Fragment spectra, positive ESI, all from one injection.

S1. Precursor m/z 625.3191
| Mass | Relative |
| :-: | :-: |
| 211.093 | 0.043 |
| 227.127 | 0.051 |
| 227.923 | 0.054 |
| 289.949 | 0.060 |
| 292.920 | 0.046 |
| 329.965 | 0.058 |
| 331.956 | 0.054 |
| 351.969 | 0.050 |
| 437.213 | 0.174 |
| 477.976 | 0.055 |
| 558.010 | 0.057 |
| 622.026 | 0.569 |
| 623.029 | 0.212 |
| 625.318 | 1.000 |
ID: Best ion formula, uncertain: C30H50NaO12+. A better scan would help confirm this. Retention 319 s.

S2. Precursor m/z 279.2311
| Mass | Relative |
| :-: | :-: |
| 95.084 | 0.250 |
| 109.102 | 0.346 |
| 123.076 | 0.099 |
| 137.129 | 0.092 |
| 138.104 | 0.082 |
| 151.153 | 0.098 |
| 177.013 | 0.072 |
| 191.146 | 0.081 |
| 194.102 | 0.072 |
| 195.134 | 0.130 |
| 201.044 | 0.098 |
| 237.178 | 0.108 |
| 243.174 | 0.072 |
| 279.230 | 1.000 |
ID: The ion is C18H31O2+. A better scan would help confirm this. Retention 356 s.

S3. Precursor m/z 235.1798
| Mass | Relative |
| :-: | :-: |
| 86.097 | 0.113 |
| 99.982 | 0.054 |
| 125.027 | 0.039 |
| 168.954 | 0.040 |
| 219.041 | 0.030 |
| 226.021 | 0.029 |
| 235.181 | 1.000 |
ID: Best ion formula, uncertain: C14H23N2O+. Retention 346 s.

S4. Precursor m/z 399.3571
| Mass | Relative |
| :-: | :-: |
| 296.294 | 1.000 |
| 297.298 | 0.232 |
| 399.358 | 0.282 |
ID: Likely pendecamaine, CCCCCCCCCCCCCCCC(=O)NCCC[N+](C)(C)CC(=O)[O-] or a close isomer (C23H46N2O3, [M+H]+). Likely class: Carboxylic acids and derivatives. (p = 0.80). Retention 351 s.
Peak formulas, by exact mass: 399.358 = C23H47N2O3+ (precursor); 296.294 = C19H38NO+ (loss of C4H9NO2)
Chance of each structure for C23H46N2O3 [M+H]+: pendecamaine, CCCCCCCCCCCCCCCC(=O)NCCC[N+](C)(C)CC(=O)[O-] (0.80); other (0.20)

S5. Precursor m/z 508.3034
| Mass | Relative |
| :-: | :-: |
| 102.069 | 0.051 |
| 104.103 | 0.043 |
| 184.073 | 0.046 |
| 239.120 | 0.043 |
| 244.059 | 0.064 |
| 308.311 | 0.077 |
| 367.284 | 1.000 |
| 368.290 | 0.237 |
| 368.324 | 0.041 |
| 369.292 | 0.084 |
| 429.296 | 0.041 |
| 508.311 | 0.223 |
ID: Best ion formula, uncertain: C24H47NO8P+. (p = 0.83). Retention 370 s.
Peak formulas, by exact mass: 367.284 = C22H39O4+ (loss of C2H8NO4P); 184.073 = C5H15NO4P+

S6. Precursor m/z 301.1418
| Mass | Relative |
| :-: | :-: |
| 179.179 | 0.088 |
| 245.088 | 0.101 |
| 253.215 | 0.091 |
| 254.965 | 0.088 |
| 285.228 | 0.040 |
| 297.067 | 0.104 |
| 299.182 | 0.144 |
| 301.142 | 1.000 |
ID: Best ion formula, uncertain: C16H22NaO4+. A better scan would help confirm this. Retention 374 s.

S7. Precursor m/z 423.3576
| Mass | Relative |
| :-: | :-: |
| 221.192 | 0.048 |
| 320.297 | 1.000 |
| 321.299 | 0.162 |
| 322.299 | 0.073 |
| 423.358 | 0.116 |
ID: Best ion formula, uncertain: C25H47N2O3+. A better scan would help confirm this. (p = 0.72). Retention 341 s.
Peak formulas, by exact mass: 423.358 = C25H47N2O3+ (precursor); 320.297 = C21H38NO+ (loss of C4H9NO2)
Chance of each structure for C25H46N2O3 [M+H]+: CCCCCC=CCC=CCCCCCCCC(=O)NCCC[N+](C)(C)CC(=O)[O-] (0.28); other (0.72)

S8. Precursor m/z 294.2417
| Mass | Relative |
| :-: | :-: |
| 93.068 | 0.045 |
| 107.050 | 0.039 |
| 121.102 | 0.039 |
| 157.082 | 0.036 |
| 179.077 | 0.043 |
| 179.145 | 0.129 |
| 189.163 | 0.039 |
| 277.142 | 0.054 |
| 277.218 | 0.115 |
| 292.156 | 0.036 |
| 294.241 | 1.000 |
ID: Best ion formula, uncertain: C18H32NO2+. Retention 365 s.

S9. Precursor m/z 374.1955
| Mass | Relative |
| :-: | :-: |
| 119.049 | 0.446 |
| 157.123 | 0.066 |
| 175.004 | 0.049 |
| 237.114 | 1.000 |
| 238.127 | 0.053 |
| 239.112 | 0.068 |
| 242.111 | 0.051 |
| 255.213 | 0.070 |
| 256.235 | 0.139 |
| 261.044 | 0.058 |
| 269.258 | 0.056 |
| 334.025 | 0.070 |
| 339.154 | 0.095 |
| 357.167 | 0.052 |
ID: Best ion formula, uncertain: C21H28NO5+. (p = 0.61). Retention 331 s.
Peak formulas, by exact mass: 357.167 = C21H25O5+ (loss of NH3); 237.114 = C16H15NO+•; 119.049 = C8H7O+

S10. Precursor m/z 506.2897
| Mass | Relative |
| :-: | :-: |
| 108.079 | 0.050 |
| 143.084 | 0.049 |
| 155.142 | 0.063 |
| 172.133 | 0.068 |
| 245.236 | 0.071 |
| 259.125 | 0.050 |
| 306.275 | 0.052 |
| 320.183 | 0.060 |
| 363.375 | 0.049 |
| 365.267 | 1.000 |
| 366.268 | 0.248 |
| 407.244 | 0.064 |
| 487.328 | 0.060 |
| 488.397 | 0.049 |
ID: Best ion formula, uncertain: C24H45NO8P+. A better scan would help confirm this. (p = 0.76). Retention 352 s.
Peak formulas, by exact mass: 365.267 = C22H37O4+ (loss of C2H8NO4P); 172.133 = C9H18NO2+; 143.084 = C11H11+

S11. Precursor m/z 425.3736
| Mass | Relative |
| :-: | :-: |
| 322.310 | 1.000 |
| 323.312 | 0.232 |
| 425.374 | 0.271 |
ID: Tentatively CCCCCCCCC=CCCCCCCCC(=O)NCCC[N+](C)(C)CC(=O)[O-] or a related isomer (C25H48N2O3, [M+H]+). (p = 0.69). Retention 360 s.
Peak formulas, by exact mass: 425.374 = C25H49N2O3+ (precursor); 322.310 = C21H40NO+ (loss of C4H9NO2)
Chance of each structure for C25H48N2O3 [M+H]+: CCCCCCCCC=CCCCCCCCC(=O)NCCC[N+](C)(C)CC(=O)[O-] (0.69); other (0.31)

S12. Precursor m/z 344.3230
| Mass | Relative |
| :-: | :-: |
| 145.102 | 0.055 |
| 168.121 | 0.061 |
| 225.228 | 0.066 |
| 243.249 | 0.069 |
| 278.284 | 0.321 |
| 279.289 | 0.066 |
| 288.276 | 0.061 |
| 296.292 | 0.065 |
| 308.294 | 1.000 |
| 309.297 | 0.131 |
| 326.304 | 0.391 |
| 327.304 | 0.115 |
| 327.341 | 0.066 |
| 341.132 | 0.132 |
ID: Unassigned. Retention 326 s.

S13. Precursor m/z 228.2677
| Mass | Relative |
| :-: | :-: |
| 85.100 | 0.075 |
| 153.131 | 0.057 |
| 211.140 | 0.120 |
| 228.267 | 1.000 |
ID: The ion is C15H34N+. Retention 326 s.

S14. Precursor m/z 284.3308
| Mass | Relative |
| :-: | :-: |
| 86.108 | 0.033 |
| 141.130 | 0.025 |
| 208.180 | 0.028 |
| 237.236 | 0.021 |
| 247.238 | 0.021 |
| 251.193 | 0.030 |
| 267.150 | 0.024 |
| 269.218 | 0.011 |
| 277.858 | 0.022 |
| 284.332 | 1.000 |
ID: Best ion formula, uncertain: C19H42N+. Retention 367 s.

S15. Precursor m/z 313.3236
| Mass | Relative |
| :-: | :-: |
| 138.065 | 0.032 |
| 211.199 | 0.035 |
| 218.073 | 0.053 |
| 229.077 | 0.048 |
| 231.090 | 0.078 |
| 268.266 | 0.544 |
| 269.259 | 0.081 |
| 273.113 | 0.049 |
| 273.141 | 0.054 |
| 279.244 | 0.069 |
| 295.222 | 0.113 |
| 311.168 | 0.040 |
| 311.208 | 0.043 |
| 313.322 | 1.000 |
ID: Best ion formula, uncertain: C19H41N2O+. A better scan would help confirm this. Retention 317 s.

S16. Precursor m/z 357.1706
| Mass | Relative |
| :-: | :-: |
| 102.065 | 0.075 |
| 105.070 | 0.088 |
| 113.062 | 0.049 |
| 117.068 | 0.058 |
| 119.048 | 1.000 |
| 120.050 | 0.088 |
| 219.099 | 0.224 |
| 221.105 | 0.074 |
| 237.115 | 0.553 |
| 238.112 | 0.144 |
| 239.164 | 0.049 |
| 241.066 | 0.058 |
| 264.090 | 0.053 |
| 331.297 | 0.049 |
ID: Best ion formula, uncertain: C21H25O5+. A better scan would help confirm this. (p = 0.78). Retention 329 s.
Peak formulas, by exact mass: 119.048 = C8H7O+; 105.070 = C8H9+

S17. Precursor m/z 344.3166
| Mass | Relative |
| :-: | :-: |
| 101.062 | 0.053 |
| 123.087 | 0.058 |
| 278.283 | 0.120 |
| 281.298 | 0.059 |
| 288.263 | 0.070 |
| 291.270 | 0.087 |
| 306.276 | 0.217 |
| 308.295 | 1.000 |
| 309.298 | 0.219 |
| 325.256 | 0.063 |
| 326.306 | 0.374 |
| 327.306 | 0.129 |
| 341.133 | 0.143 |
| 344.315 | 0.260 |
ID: The ion is C20H42NO3+. A better scan would help confirm this. (p = 0.98). Retention 325 s.
Peak formulas, by exact mass: 344.315 = C20H42NO3+ (precursor); 326.306 = C20H40NO2+ (loss of H2O); 308.295 = C20H38NO+ (loss of 2 H2O); 291.270 = C20H35O+ (loss of 2 H2O + NH3); 278.283 = C19H36N+ (loss of CH6O3)

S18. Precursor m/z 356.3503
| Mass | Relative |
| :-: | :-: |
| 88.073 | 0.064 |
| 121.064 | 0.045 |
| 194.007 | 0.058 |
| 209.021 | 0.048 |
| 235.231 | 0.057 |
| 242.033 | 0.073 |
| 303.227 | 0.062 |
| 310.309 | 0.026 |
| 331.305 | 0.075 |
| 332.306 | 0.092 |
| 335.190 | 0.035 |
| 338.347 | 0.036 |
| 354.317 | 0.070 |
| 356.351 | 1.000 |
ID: Best ion formula, uncertain: C22H46NO2+. A better scan would help confirm this. Retention 357 s.

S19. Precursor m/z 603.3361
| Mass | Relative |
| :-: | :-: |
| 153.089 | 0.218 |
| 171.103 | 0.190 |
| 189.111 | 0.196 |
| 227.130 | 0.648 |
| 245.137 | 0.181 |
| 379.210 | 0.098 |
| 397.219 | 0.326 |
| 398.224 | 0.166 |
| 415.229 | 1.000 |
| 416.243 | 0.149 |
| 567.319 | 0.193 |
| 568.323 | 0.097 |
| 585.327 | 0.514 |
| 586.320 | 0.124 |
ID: Best ion formula, uncertain: C30H51O12+. Retention 318 s.
Peak formulas, by exact mass: 585.327 = C30H49O11+ (loss of H2O); 567.319 = C30H47O10+ (loss of 2 H2O); 415.229 = C21H35O8+ (loss of C9H16O4); 397.219 = C21H33O7+; 379.210 = C21H31O6+; 245.137 = C12H21O5+; 189.111 = C9H17O4+

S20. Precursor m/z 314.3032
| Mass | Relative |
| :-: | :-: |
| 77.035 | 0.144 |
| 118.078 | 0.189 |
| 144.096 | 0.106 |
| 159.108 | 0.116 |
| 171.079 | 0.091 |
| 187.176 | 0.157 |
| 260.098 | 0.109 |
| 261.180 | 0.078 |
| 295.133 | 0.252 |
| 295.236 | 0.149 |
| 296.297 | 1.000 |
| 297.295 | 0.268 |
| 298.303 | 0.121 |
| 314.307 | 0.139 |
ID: The ion is C19H40NO2+. A better scan would help confirm this. Retention 344 s.

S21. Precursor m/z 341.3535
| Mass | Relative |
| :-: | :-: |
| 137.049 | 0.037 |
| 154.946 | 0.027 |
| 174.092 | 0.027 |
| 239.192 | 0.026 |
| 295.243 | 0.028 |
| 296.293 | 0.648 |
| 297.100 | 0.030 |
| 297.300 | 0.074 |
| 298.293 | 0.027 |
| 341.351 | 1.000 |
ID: Ion C21H45N2O+, likely [M+H]+ of C21H44N2O; structure open. A better scan would help confirm this. (p = 0.91). Retention 348 s.
Peak formulas, by exact mass: 341.351 = C21H45N2O+ (precursor); 296.293 = C19H38NO+ (loss of C2H7N)
Chance of each structure for C21H44N2O [M+H]+: N-[3-(dimethylamino)propyl]hexadecanamide, CCCCCCCCCCCCCCCC(=O)NCCCN(C)C (0.42); N-[2-(dimethylamino)ethyl]heptadecanamide, CCCCCCCCCCCCCCCCC(=O)NCCN(C)C (0.04); other (0.54)

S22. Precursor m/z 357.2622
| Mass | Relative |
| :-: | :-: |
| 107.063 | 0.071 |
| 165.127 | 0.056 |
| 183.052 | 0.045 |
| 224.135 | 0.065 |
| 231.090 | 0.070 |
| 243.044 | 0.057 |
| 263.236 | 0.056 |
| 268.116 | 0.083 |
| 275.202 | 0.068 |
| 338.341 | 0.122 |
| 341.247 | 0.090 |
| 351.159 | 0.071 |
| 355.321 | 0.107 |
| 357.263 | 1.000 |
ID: The ion is C18H38NaO5+. Another ion of the same compound would help confirm this. Retention 356 s.

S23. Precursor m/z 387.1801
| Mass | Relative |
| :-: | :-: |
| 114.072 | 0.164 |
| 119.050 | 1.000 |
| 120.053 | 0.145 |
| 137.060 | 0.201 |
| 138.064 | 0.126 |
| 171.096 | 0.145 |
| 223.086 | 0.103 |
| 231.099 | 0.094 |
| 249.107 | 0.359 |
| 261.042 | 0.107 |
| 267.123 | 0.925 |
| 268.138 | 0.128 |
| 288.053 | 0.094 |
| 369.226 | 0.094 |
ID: Tentatively Cc1ccc(C2OCC(C(O)C(O)C3COC(c4ccc(C)cc4)O3)O2)cc1 (C22H26O6, [M+H]+). (p = 0.56). Retention 320 s.
Peak formulas, by exact mass: 267.123 = C14H19O5+ (loss of C8H8O); 137.060 = C8H9O2+; 119.050 = C8H7O+
Chance of each structure for C22H26O6 [M+H]+: Cc1ccc(C2OCC(C(O)C(O)C3COC(c4ccc(C)cc4)O3)O2)cc1 (0.56); O=C(Cc1ccccc1)c1ccc2c(c1)OCCOCCOCCOCCO2 (0.04); other (0.40)

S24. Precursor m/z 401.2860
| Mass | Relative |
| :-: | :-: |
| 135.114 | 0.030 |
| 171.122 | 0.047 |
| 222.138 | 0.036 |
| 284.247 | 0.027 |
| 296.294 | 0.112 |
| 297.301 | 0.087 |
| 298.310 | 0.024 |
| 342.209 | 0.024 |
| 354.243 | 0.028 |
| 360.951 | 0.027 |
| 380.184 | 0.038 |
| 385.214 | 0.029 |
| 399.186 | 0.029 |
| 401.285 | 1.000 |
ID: Best ion formula, uncertain: C20H42NaO6+. Another ion of the same compound would help confirm this. Retention 357 s.

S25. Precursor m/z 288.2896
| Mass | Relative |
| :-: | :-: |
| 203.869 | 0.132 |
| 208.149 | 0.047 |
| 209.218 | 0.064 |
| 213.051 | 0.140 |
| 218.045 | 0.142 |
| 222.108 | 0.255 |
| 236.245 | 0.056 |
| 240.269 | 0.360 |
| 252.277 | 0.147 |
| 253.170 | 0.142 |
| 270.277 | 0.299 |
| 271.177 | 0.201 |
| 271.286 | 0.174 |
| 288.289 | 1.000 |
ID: The ion is C17H38NO2+. Retention 321 s.

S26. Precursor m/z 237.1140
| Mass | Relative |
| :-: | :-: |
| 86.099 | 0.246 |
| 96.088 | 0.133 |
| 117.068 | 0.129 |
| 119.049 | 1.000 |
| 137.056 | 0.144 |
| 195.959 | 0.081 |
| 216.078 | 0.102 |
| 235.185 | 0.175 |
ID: Ion C13H17O4+, likely [M+H]+ of C13H16O4; structure open. A better scan would help confirm this. (p = 0.73). Retention 331 s.
Peak formulas, by exact mass: 119.049 = C8H7O+ (loss of C5H10O3)

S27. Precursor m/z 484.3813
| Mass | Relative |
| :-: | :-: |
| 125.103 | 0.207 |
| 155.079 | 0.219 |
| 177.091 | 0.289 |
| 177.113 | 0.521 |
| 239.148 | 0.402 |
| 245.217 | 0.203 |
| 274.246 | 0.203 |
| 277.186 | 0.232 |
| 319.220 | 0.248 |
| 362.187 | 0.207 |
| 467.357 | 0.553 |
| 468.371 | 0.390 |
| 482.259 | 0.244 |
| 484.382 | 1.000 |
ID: The ion is C24H54NO8+. A better scan would help confirm this. Retention 357 s.

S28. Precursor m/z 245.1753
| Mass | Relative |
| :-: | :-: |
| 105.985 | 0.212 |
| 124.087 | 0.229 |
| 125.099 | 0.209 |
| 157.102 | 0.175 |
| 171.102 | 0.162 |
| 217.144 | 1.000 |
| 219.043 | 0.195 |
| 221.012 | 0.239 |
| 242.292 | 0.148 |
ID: Tentatively Diethyl azelate, CCOC(=O)CCCCCCCC(=O)OCC (C13H24O4, [M+H]+). A better scan would help confirm this. (p = 0.59). Retention 339 s.
Peak formulas, by exact mass: 217.144 = C11H21O4+ (loss of C2H4); 171.102 = C9H15O3+ (loss of C4H10O)
Chance of each structure for C13H24O4 [M+H]+: Diethyl azelate, CCOC(=O)CCCCCCCC(=O)OCC (0.59); other (0.41)

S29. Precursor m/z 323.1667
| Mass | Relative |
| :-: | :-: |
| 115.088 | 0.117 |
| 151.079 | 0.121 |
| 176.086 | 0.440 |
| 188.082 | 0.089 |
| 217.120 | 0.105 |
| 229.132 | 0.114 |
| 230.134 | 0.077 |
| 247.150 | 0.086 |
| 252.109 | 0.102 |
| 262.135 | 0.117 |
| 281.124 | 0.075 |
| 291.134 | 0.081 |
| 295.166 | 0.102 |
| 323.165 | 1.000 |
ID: Best ion formula, uncertain: C21H23O3+. A better scan would help confirm this. Retention 321 s.

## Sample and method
Organism or sample type: Homo sapiens
Mass spectrometer: maXis
Preparation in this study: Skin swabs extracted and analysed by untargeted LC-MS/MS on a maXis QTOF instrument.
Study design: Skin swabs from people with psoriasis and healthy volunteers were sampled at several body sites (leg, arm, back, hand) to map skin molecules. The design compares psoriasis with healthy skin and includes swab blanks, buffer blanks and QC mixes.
Clinical group: psoriasis
Material: skin swab
Project: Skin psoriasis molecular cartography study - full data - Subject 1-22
Keywords: Skin, Psoriasis
